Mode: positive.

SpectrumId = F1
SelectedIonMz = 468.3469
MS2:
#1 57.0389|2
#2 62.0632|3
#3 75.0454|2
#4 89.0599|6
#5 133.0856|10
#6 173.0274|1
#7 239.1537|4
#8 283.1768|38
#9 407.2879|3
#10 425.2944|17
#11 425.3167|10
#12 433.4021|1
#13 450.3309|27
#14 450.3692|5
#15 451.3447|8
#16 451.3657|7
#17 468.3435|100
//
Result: Tentative composition C23H51NO6P+. A better scan would help confirm this. Retention 3.0 min.

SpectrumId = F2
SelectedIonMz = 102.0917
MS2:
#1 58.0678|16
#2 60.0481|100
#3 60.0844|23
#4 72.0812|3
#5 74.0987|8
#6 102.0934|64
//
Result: Tentative composition C5H12NO+. Retention 3.1 min.

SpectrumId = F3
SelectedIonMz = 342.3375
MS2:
#1 57.0710|3
#2 59.0615|2
#3 95.0839|3
#4 123.1154|2
#5 135.1205|3
#6 164.9833|4
#7 175.1450|6
#8 177.0546|4
#9 193.0218|3
#10 247.2361|7
#11 249.0776|9
#12 265.2572|5
#13 269.1489|3
#14 277.1072|8
#15 282.1404|11
#16 283.2615|100 = C18H35O2+ (loss of C3H9N)
#17 301.0675|7
#18 307.3102|5
#19 324.2299|32
#20 325.1881|4
#21 325.2098|5
#22 325.3084|43 = C21H41O2+ (loss of NH3)
#23 342.3358|80 = precursor
//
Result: Tentative composition C21H44NO2+. Retention 3.1 min.
Structure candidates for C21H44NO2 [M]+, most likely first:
  0.15 hexadecanoylcholine, CCCCCCCCCCCCCCCC(=O)OCC[N+](C)(C)C
  0.85 none of these

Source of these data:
Sample origin: Mus musculus
Treatment: 5% ethanol diet, 10 days
Genotype: control (shLacz adenovirus)
Material: liver tissue (pooled)
Method: positive mode
Dataset: Metabolomics Workbench ST000674 - GNPS - Bmal1-ethanol based diet and liver injury
